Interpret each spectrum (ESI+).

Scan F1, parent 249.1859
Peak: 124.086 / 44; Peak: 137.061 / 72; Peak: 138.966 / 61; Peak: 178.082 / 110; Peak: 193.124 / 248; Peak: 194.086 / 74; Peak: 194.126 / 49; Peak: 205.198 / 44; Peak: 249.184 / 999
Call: Composition C16H25O2+; not identified further. A better scan would help confirm this. RT 5.9 min.

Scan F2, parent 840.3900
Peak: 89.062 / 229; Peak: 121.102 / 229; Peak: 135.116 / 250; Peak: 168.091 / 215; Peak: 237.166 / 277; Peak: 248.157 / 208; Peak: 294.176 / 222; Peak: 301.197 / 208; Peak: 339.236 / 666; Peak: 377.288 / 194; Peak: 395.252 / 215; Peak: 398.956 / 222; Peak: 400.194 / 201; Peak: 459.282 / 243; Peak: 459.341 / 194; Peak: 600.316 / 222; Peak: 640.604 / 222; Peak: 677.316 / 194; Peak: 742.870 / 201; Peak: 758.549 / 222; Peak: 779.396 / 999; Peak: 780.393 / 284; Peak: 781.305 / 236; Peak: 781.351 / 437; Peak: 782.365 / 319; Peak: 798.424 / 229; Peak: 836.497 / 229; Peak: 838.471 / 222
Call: Small ions: 135.116 C10H15+, 121.102 C9H13+. RT 5.9 min.

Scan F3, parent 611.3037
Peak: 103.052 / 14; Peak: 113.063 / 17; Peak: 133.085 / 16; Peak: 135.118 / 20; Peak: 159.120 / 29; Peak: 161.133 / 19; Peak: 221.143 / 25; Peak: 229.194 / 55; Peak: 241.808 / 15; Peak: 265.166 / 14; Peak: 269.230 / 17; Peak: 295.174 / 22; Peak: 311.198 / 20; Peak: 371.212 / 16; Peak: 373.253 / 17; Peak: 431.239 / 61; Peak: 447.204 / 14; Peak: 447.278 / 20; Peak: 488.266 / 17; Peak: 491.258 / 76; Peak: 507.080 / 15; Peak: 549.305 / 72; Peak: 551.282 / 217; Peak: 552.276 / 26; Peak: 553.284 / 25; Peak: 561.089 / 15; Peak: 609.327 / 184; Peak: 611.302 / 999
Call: Best ion formula, uncertain: C29H48NaO12+. A better scan would help confirm this. RT 5.9 min.
Peak formulas, by exact mass: 161.133: C12H17+ | 229.194: C17H25+ | 265.166: C12H25O6+ | 295.174: C13H27O7+ | 311.198: C19H28NaO2+ | 431.239: C23H36NaO6+ | 491.258: C25H40NaO8+ | 549.305: C28H46NaO9+ (CH2O3 lost) | 551.282: C27H44NaO10+ (C2H4O2 lost) | 611.302: C29H48NaO12+ precursor

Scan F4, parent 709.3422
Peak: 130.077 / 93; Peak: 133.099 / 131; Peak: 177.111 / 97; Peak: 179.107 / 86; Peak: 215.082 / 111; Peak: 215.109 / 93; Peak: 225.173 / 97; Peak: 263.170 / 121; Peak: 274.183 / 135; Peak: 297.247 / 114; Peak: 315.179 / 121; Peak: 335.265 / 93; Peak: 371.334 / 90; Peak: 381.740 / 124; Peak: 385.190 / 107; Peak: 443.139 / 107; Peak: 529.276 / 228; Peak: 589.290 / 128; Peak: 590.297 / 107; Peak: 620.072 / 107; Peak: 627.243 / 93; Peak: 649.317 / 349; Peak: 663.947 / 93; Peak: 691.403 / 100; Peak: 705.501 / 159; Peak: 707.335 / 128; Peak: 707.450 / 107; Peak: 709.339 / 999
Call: Best ion formula, uncertain: C34H54NaO14+. A better scan would help confirm this. RT 5.9 min.

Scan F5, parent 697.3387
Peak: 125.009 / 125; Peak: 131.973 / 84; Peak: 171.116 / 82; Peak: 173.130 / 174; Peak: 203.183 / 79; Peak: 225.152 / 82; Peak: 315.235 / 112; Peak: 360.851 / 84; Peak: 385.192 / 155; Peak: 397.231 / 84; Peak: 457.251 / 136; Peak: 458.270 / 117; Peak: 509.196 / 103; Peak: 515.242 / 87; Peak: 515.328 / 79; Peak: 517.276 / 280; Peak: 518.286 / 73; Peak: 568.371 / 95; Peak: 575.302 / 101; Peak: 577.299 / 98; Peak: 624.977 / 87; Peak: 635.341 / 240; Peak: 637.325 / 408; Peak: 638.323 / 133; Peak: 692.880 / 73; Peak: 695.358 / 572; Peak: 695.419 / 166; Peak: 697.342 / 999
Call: Best ion formula, uncertain: C33H54NaO14+. A better scan would help confirm this. RT 6.0 min.

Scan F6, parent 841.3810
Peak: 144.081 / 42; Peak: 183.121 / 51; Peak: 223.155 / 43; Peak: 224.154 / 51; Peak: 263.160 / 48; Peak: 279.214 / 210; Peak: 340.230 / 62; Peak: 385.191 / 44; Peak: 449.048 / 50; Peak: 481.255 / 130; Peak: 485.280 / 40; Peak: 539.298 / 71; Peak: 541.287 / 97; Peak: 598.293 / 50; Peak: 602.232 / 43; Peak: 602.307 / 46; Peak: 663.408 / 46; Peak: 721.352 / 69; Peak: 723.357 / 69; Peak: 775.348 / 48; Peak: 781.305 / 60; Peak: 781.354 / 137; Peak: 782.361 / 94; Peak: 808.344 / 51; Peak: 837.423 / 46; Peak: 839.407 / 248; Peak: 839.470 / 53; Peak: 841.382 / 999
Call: Best ion formula, uncertain: C39H62NaO18+. Another ion of the same compound would help confirm this. RT 6.0 min.

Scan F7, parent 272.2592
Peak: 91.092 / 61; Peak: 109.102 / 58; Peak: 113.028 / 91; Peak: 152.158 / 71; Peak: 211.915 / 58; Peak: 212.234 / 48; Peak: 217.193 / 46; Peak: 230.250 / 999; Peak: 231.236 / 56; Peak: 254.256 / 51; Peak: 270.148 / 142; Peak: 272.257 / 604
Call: Best ion formula, uncertain: C16H34NO2+. RT 6.0 min.

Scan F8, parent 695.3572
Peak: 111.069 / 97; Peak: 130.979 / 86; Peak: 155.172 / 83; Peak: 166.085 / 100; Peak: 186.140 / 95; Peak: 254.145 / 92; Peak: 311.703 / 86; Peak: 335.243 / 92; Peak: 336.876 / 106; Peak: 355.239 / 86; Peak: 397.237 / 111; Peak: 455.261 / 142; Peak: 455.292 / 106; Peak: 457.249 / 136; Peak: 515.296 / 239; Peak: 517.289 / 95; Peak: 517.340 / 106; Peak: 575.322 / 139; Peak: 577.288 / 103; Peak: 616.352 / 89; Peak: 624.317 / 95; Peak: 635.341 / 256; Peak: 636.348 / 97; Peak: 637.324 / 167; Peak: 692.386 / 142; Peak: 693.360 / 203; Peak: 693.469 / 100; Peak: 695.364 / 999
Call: Best ion formula, uncertain: C34H56NaO13+. A better scan would help confirm this. RT 6.0 min.

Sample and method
Source: Homo sapiens
Acquired on: maXis impact HD
Run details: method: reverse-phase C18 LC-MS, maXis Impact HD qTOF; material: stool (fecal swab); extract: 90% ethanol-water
Title: American Gut Phase 1 - Metabolomics
